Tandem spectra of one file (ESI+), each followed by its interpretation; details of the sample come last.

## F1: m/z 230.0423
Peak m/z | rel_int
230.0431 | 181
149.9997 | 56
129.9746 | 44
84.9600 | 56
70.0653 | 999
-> Tentative composition C10H9NNaO4+. This ion alone may not settle the call. Retention time: 1.7 min.

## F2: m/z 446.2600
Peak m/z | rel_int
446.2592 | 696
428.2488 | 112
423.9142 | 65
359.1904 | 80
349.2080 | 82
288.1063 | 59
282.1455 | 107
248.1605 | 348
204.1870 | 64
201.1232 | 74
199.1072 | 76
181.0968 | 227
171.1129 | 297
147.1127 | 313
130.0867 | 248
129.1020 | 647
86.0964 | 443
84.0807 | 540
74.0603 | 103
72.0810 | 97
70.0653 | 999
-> C19H36N5O7+; most likely C19H35N5O7 as [M+H]+. No structure assigned. Likely class: Polypeptides. A better scan would help confirm this. Retention time: 2.1 min.
Assigned peaks: 70.0653 C4H8N+; 72.0810 C4H10N+; 74.0603 C3H8NO+; 84.0807 C5H10N+; 86.0964 C5H12N+; 129.1020 C6H13N2O+; 130.0867 C6H12NO2+; 147.1127 C6H15N2O2+; 171.1129 C8H15N2O2+; 181.0968 C9H13N2O2+; 199.1072 C9H15N2O3+; 201.1232 C9H17N2O3+; 248.1605 C10H22N3O4+; 282.1455 C13H20N3O4+; 349.2080 C14H29N4O6+ loss of C5H7NO; 428.2488 C19H34N5O6+ loss of H2O; 446.2592 precursor
Candidates for C19H35N5O7 [M+H]+, with the chance of each: 0.18 CC(O)C(NC(=O)C1CCCN1)C(=O)NC(C(=O)NC(CCCCN)C(=O)O)C(C)O (in silico); 0.82 something else

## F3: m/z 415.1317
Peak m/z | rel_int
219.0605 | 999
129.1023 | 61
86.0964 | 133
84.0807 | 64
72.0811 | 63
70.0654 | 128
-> By mass alone: 129.1023 C6H13N2O+, 86.0964 C5H12N+, 84.0807 C5H10N+, 72.0811 C4H10N+, 70.0654 C4H8N+. Retention time: 2.2 min.

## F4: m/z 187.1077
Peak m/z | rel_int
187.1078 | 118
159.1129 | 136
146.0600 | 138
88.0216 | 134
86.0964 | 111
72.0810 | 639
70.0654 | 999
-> C8H15N2O3+; most likely C8H14N2O3 as [M+H]+. No structure assigned. Retention time: 2.4 min.
Assigned peaks: 70.0654 C4H8N+; 72.0810 C4H10N+; 86.0964 C5H12N+; 159.1129 C7H15N2O2+ loss of CO; 187.1078 precursor
Candidates for C8H14N2O3 [M+H]+, with the chance of each: 0.31 H-pro-ala-oh, CC(NC(=O)C1CCCN1)C(=O)O; 0.03 3-(hydroxymethyl)-6-propan-2-ylpiperazine-2,5-dione, CC(C)C1NC(=O)C(CO)NC1=O; 0.66 something else

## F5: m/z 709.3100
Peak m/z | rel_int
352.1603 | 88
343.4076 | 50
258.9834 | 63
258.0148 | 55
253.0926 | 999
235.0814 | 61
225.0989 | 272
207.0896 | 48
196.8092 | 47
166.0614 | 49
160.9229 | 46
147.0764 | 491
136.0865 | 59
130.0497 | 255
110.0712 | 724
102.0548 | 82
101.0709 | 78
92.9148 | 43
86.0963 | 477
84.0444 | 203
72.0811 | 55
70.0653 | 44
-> By mass alone: 147.0764 C5H11N2O3+, 136.0865 C7H10N3+, 130.0497 C5H8NO3+, 110.0712 C5H8N3+, 102.0548 C4H8NO2+, 101.0709 C4H9N2O+, 86.0963 C5H12N+, 84.0444 C4H6NO+, 72.0811 C4H10N+. Commonly read as 110.0712 (histidine immonium), 86.0963 (leucine or isoleucine immonium), 84.0444 (glutamate or glutamine fragment), though other structures fit. Retention time: 2.5 min.

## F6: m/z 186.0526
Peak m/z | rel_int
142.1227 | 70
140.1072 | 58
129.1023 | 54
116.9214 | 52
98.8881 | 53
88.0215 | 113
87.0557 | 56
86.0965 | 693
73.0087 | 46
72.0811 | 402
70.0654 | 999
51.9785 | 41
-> C4H13NO5P+; most likely C4H12NO5P as [M+H]+. No structure assigned. Likely class: Organic phosphoric acids and derivatives. A better scan would help confirm this. Retention time: 2.6 min.
Assigned peaks: 70.0654 C4H8N+; 72.0811 C4H10N+
Candidates for C4H12NO5P [M+H]+, with the chance of each: 0.17 2-(2-hydroxyethylamino)ethyl dihydrogen phosphate, O=P(O)(O)OCCNCCO; 0.83 something else

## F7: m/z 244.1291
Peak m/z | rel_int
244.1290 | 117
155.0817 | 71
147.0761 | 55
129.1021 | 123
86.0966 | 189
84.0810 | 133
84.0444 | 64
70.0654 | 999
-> [M+H]+ of C10H17N3O4; a weak lead is Pro-Gly-Ala, CC(NC(=O)CNC(=O)C1CCCN1)C(=O)O or something close to it. Retention time: 2.6 min.
Assigned peaks: 70.0654 C4H8N+; 84.0444 C4H6NO+; 84.0810 C5H10N+; 86.0966 C5H12N+; 129.1021 C6H13N2O+; 147.0761 C5H11N2O3+ loss of C5H7NO; 155.0817 C7H11N2O2+ loss of C3H7NO2; 244.1290 precursor
Candidates for C10H17N3O4 [M+H]+, with the chance of each: 0.36 Pro-Gly-Ala, CC(NC(=O)CNC(=O)C1CCCN1)C(=O)O; 0.64 something else

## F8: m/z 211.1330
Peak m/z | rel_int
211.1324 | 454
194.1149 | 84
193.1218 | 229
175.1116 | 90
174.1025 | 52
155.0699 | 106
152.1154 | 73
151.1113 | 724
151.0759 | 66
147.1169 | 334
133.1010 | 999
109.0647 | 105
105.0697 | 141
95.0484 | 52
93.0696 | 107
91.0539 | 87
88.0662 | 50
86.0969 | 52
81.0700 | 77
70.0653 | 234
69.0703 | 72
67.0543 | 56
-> Neutral losses: H2O to 193.1218, C4H8 to 155.0699, C2H4O2 to 151.1113, CH2O2 + H2O to 147.1169. By mass alone: 155.0699 C8H11O3+, 151.1113 C10H15O+, 151.0759 C9H11O2+, 147.1169 C11H15+, 133.1010 C10H13+, 109.0647 C7H9O+, 105.0697 C8H9+, 93.0696 C7H9+, 91.0539 C7H7+, 86.0969 C5H12N+, 81.0700 C6H9+, 69.0703 C5H9+, 67.0543 C5H7+. Retention time: 2.7 min.

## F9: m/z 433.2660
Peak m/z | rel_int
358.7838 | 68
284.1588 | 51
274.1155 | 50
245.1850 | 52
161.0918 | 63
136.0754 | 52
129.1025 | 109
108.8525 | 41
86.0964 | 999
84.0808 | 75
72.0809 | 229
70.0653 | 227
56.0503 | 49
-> By mass alone: 161.0918 C6H13N2O3+, 136.0754 C8H10NO+, 129.1025 C6H13N2O+, 86.0964 C5H12N+, 84.0808 C5H10N+, 72.0809 C4H10N+, 70.0653 C4H8N+. Commonly read as 86.0964 (leucine or isoleucine immonium), 70.0653 (proline immonium), though other structures fit. Retention time: 2.8 min.

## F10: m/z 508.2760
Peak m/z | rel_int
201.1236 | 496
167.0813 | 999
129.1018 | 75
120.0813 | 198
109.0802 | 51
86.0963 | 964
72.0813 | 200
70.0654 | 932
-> Tentative composition C24H38N5O7+. Retention time: 3.0 min.
Assigned peaks: 70.0654 C4H8N+; 72.0813 C4H10N+; 86.0963 C5H12N+; 120.0813 C8H10N+; 129.1018 C6H13N2O+; 167.0813 C8H11N2O2+; 201.1236 C9H17N2O3+

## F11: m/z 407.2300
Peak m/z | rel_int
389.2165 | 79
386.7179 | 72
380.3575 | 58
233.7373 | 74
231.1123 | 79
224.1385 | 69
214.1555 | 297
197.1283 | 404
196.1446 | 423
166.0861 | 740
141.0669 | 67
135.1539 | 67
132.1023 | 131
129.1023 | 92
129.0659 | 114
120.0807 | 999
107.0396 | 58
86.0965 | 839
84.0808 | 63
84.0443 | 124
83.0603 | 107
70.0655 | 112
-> [M+H]+ of C20H30N4O5; a weak lead is Gln-Ile-Phe, CCC(C)C(NC(=O)C(N)CCC(N)=O)C(=O)NC(Cc1ccccc1)C(=O)O or something close to it. Likely class: Polypeptides. Retention time: 3.0 min.
Assigned peaks: 70.0655 C4H8N+; 83.0603 C4H7N2+; 84.0443 C4H6NO+; 84.0808 C5H10N+; 86.0965 C5H12N+; 120.0807 C8H10N+; 129.0659 C5H9N2O2+; 129.1023 C6H13N2O+; 132.1023 C6H14NO2+; 166.0861 C9H12NO2+; 196.1446 C10H18N3O+; 197.1283 C10H17N2O2+; 214.1555 C10H20N3O2+; 224.1385 C11H18N3O2+; 231.1123 C13H15N2O2+; 389.2165 C20H29N4O4+ loss of H2O
Candidates for C20H30N4O5 [M+H]+, with the chance of each: 0.26 Gln-Ile-Phe, CCC(C)C(NC(=O)C(N)CCC(N)=O)C(=O)NC(Cc1ccccc1)C(=O)O; 0.08 Gln-Leu-Phe, CC(C)CC(NC(=O)C(N)CCC(N)=O)C(=O)NC(Cc1ccccc1)C(=O)O; 0.66 something else

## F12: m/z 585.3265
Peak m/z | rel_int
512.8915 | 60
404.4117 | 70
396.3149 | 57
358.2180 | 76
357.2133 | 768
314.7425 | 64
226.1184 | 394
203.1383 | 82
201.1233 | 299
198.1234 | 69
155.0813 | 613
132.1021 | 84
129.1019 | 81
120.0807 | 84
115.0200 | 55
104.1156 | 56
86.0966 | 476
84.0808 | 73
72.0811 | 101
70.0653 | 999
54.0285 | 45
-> C26H45N6O9+; most likely C26H44N6O9 as [M+H]+. No structure assigned. Likely class: Polypeptides. Retention time: 3.0 min.
Assigned peaks: 70.0653 C4H8N+; 72.0811 C4H10N+; 84.0808 C5H10N+; 86.0966 C5H12N+; 120.0807 C8H10N+; 129.1019 C6H13N2O+; 132.1021 C6H14NO2+; 155.0813 C7H11N2O2+; 198.1234 C9H16N3O2+; 201.1233 C9H17N2O3+; 203.1383 C9H19N2O3+; 226.1184 C10H16N3O3+; 357.2133 C16H29N4O5+

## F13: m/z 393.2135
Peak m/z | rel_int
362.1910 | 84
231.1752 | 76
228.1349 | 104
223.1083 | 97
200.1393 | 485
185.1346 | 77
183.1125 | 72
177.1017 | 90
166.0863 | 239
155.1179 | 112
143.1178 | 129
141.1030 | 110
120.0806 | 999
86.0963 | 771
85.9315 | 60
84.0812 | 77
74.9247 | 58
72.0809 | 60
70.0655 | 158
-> [M+H]+ of C19H28N4O5; a weak lead is Asn-Ile-Phe, CCC(C)C(NC(=O)C(N)CC(N)=O)C(=O)NC(Cc1ccccc1)C(=O)O or something close to it. Likely class: Polypeptides. Retention time: 3.0 min.
Assigned peaks: 70.0655 C4H8N+; 72.0809 C4H10N+; 84.0812 C5H10N+; 86.0963 C5H12N+; 120.0806 C8H10N+; 141.1030 C7H13N2O+; 143.1178 C7H15N2O+; 155.1179 C8H15N2O+; 166.0863 C9H12NO2+; 177.1017 C10H13N2O+; 183.1125 C9H15N2O2+; 200.1393 C9H18N3O2+; 223.1083 C11H15N2O3+; 228.1349 C10H18N3O3+
Candidates for C19H28N4O5 [M+H]+, with the chance of each: 0.09 Asn-Ile-Phe, CCC(C)C(NC(=O)C(N)CC(N)=O)C(=O)NC(Cc1ccccc1)C(=O)O; 0.08 Asn-Leu-Phe, CC(C)CC(NC(=O)C(N)CC(N)=O)C(=O)NC(Cc1ccccc1)C(=O)O; 0.83 something else

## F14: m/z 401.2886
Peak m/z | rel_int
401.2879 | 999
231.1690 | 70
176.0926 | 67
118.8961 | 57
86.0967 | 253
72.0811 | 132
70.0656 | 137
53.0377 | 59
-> By mass alone: 86.0967 C5H12N+, 72.0811 C4H10N+, 70.0656 C4H8N+. Commonly read as 86.0967 (leucine or isoleucine immonium), 70.0656 (proline immonium), though other structures fit. Retention time: 3.2 min.

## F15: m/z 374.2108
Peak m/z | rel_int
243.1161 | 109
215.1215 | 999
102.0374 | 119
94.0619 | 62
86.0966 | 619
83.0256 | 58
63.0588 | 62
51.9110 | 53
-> By mass alone: 86.0966 C5H12N+. Commonly read as 86.0966 (leucine or isoleucine immonium), though other structures fit. Tentative formulas, best first: C17H32N3O4S+, score 0.31. Retention time: 3.5 min.

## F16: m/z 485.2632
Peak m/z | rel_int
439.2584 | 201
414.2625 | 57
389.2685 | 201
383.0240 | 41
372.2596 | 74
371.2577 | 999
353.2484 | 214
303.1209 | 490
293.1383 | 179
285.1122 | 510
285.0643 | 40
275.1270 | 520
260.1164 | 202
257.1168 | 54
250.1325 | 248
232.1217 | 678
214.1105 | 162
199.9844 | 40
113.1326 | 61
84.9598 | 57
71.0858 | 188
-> Neutral losses: CH2O2 to 439.2584. By mass alone: 113.1326 C8H17+, 71.0858 C5H11+. Retention time: 4.2 min.

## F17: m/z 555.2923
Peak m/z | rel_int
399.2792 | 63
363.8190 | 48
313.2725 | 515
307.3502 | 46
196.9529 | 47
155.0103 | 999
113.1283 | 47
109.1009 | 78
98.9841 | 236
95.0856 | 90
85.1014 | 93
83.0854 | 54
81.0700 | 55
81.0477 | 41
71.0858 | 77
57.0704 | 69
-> Tentatively the lipid LPI 16:0 (C25H49O12P, [M+H-H2O]+). Retention time: 6.1 min.
Assigned peaks: 57.0704 C4H9+; 71.0858 C5H11+; 81.0700 C6H9+; 83.0854 C6H11+; 85.1014 C6H13+; 95.0856 C7H11+; 98.9841 H4O4P+; 109.1009 C8H13+; 155.0103 C3H8O5P+; 313.2725 C19H37O3+

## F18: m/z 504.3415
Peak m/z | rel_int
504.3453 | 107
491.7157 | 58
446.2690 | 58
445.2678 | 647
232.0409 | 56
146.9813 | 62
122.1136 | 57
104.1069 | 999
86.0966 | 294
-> Tentatively the lipid LPC O-16:0 (C24H52NO6P, [M+Na]+). Retention time: 6.4 min.
Assigned peaks: 86.0966 C5H12N+; 104.1069 C5H14NO+; 146.9813 C2H5NaO4P+; 445.2678 C21H43NaO6P+ loss of C3H9N; 504.3453 precursor

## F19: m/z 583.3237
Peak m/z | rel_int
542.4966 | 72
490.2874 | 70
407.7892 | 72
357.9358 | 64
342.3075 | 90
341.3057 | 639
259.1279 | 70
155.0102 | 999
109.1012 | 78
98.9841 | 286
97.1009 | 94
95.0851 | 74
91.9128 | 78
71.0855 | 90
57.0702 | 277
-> Likely the lipid LPI 18:0 (C27H53O12P, [M+H-H2O]+). Retention time: 6.8 min.
Assigned peaks: 57.0702 C4H9+; 71.0855 C5H11+; 95.0851 C7H11+; 97.1009 C7H13+; 98.9841 H4O4P+; 109.1012 C8H13+; 155.0102 C3H8O5P+; 341.3057 C21H41O3+

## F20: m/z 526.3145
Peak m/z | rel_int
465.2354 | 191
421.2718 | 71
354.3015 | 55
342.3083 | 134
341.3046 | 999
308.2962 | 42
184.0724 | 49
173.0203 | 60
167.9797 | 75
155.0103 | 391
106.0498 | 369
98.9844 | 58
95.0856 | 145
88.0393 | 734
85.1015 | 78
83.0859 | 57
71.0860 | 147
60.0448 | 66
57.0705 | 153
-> Tentatively the lipid LPS 18:0 (C24H48NO9P, [M+H]+). Retention time: 6.8 min.
Assigned peaks: 57.0705 C4H9+; 60.0448 C2H6NO+; 71.0860 C5H11+; 83.0859 C6H11+; 85.1015 C6H13+; 88.0393 C3H6NO2+; 95.0856 C7H11+; 98.9844 H4O4P+; 106.0498 C3H8NO3+; 155.0103 C3H8O5P+; 173.0203 C3H10O6P+; 184.0724 C5H15NO4P+; 341.3046 C21H41O3+; 354.3015 C21H40NO3+; 421.2718 C21H42O6P+

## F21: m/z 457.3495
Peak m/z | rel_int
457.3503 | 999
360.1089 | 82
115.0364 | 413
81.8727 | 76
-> C24H50NaO6+; most likely C24H50O6 as [M+Na]+. No structure assigned. Likely class: Organooxygen compounds. This ion alone may not settle the call. Retention time: 7.6 min.
Assigned peaks: 115.0364 C3H8NaO3+; 457.3503 precursor

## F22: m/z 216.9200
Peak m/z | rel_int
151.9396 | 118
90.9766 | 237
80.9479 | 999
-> Likely inorganic or metal-containing ion. Retention time: 8.9 min.

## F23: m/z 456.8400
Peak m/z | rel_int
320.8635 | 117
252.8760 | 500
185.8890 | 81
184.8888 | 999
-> Likely inorganic or metal-containing ion. Retention time: 11.8 min.

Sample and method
Organism: Rattus norvegicus
Instrument: Q Exactive
Study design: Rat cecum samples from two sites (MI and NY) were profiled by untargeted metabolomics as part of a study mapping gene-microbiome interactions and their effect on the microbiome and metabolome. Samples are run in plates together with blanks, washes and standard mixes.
This injection: setting: site NY; extract: 50% MeOH; material: cecum; method: C18 reverse phase, positive mode, Q Exactive
Title: CMI - SEED - Cecum Metabolomics
Repository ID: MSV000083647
